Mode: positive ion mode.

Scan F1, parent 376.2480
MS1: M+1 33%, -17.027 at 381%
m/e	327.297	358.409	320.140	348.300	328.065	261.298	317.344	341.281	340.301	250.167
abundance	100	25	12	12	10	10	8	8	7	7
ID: Best ion formula, uncertain: C22H34NO4+. Some main peaks are unassigned, so the spectrum may be mixed. It comes off at 4751 s. Energy setting: 35.

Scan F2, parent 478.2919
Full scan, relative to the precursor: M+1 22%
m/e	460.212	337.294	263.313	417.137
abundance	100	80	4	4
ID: Best ion formula, uncertain: C23H45NO7P+. A better scan would help confirm this. Some main peaks are unassigned, so the spectrum may be mixed. It comes off at 4792 s. Energy setting: 35.

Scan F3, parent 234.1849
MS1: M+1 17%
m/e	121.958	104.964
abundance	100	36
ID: Ion formula C15H24NO+; adduct and structure open. A better scan would help confirm this. Some main peaks are unassigned, so the spectrum may be mixed. It comes off at 4809 s. Energy setting: 35.

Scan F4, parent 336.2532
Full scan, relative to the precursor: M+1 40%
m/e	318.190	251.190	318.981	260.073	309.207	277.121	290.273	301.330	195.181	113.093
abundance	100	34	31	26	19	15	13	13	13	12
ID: Best ion formula, uncertain: C20H34NO3+. Some main peaks are unassigned, so the spectrum may be mixed. It comes off at 4779 s. Energy setting: 35.

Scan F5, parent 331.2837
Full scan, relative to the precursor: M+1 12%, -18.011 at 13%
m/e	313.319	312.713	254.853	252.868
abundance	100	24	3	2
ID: Best ion formula, uncertain: C19H39O4+. A better scan would help confirm this. Some main peaks are unassigned, so the spectrum may be mixed. It comes off at 4760 s. Energy setting: 35.

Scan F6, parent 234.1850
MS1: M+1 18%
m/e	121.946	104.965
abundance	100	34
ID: Ion formula C15H24NO+; adduct and structure open. A better scan would help confirm this. Some main peaks are unassigned, so the spectrum may be mixed. It comes off at 4807 s. Energy setting: 35.

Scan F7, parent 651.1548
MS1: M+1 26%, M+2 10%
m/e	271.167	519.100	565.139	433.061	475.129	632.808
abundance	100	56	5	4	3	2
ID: Ranked ion formulas (unconfirmed): C27H32NaO17+ (score 0.36, explains 90%). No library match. It comes off at 4778 s. Energy setting: 35.

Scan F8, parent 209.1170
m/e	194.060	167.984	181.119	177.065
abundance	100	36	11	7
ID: Ion formula C12H17O3+; adduct and structure open. A better scan would help confirm this. Some main peaks are unassigned, so the spectrum may be mixed. It comes off at 4808 s. Energy setting: 35.

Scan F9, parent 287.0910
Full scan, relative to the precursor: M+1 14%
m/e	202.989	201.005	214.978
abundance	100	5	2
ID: Ion formula C16H15O5+; adduct and structure open. A better scan would help confirm this. Some main peaks are unassigned, so the spectrum may be mixed. It comes off at 4769 s. Energy setting: 35.

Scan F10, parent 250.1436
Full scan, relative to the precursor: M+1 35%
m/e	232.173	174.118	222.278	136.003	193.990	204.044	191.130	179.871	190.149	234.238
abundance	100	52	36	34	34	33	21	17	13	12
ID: Best ion formula, uncertain: C14H20NO3+. Some main peaks are unassigned, so the spectrum may be mixed. It comes off at 4793 s. Energy setting: 35.

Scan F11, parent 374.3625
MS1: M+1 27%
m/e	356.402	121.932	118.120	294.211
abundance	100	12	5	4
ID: Best ion formula, uncertain: C22H48NO3+. A better scan would help confirm this. Some main peaks are unassigned, so the spectrum may be mixed. It comes off at 4762 s. Energy setting: 35.

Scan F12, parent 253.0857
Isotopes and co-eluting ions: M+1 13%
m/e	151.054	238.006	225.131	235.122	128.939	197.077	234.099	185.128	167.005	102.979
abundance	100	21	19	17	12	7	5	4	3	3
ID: Ranked ion formulas (unconfirmed): C16H13O3+ (score 0.16, explains 19%). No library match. It comes off at 4779 s. Energy setting: 35.

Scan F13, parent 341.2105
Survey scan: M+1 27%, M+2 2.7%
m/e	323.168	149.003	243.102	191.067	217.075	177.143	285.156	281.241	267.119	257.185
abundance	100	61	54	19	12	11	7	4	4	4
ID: Ion formula C22H29O3+; adduct and structure open. A better scan would help confirm this. Some main peaks are unassigned, so the spectrum may be mixed. It comes off at 4746 s. Energy setting: 35.

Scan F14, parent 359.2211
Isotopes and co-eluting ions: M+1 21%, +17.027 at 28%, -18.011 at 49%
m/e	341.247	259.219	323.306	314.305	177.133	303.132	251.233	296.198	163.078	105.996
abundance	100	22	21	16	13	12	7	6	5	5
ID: Ion formula C22H31O4+; adduct and structure open. A better scan would help confirm this. Some main peaks are unassigned, so the spectrum may be mixed. It comes off at 4744 s. Energy setting: 35.

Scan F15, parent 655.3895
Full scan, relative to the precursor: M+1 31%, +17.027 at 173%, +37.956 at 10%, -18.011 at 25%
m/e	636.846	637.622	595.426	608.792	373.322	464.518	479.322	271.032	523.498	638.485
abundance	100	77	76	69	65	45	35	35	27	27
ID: Best ion formula, uncertain: C31H59O14+. This ion alone may not settle the call. Some main peaks are unassigned, so the spectrum may be mixed. It comes off at 4788 s. Energy setting: 35.

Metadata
Listed for the study as a whole: Petroselinum crispum, blank sample
MS platform: LTQ-FT (Thermo Fisher Scientific)
Sample: treatment: greenhouse grown, 34S labeled; organism: Petroselinum crispum; cultivar: Paramount
Dataset: LC-MS analysis of parsley
